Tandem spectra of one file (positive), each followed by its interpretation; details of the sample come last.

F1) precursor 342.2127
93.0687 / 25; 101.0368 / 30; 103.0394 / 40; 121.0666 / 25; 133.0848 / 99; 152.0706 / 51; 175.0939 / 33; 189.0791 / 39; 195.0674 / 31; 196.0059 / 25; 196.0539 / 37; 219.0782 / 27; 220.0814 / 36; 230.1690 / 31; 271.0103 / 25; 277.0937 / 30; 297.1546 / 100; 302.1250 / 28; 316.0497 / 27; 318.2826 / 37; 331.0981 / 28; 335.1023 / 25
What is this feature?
Losses from the precursor: C2H7N to 297.1546. Low-mass fragments fit 103.0394 C4H7O3+. Formula: undetermined. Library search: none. Retention 133 s.

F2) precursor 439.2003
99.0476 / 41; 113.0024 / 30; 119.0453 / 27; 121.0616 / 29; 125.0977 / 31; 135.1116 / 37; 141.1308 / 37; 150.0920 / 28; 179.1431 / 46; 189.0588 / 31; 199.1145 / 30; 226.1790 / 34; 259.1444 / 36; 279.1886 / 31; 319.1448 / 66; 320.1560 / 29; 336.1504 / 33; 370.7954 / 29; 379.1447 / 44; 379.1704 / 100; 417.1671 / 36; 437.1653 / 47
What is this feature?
Low-mass fragments fit 150.0920 C9H12NO+, 135.1116 C5H15N2O2+. Formula: undetermined. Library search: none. Retention 272 s.

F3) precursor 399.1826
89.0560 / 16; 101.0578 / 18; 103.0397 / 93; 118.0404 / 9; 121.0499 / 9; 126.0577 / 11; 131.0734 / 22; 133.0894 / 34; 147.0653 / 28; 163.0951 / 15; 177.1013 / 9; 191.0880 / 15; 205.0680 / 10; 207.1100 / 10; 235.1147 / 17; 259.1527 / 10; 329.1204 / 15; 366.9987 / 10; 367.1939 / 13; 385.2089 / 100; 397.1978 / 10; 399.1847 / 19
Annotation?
Low-mass fragments fit 103.0397 C4H7O3+. Formula: undetermined. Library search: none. Retention 154 s.

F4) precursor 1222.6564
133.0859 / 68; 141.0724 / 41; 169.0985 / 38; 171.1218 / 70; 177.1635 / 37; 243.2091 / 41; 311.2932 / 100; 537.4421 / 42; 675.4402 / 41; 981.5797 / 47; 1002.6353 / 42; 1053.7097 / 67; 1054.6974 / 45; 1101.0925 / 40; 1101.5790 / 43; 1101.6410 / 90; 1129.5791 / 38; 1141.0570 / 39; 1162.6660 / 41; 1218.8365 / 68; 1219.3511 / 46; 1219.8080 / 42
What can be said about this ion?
Tentative composition C59H100NO25+. Retention 470 s.

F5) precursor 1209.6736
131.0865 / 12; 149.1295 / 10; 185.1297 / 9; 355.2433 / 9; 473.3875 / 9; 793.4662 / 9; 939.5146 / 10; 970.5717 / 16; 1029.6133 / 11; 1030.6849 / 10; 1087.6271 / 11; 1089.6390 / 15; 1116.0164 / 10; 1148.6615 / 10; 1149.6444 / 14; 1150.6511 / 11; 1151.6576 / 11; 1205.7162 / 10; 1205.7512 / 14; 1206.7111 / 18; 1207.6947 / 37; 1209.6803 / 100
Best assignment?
Losses from the precursor: C6H12O6 to 1029.6133. Formula: undetermined. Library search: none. Retention 470 s.

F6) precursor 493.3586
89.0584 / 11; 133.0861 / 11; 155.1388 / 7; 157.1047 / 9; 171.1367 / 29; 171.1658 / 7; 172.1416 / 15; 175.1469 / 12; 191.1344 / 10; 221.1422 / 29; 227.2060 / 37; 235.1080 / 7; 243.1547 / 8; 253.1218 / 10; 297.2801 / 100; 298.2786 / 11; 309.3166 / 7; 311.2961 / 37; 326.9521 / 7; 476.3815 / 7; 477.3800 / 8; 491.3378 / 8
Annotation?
Formula: undetermined. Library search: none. Retention 472 s.

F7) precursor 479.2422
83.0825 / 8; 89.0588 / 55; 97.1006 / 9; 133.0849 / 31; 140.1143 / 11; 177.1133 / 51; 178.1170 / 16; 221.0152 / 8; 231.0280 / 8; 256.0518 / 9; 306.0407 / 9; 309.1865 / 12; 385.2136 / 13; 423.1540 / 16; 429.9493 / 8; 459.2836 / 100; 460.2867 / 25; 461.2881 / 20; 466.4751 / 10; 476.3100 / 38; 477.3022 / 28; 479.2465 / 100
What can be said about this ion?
Low-mass fragments fit 97.1006 C7H13+, 89.0588 C4H9O2+. Formula: undetermined. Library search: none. Retention 161 s.

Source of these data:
Source: Homo sapiens
Instrument: maXis impact HD
Sample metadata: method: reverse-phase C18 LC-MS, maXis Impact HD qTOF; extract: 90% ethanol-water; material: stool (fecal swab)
Study: American Gut Phase 1 - Metabolomics
Repository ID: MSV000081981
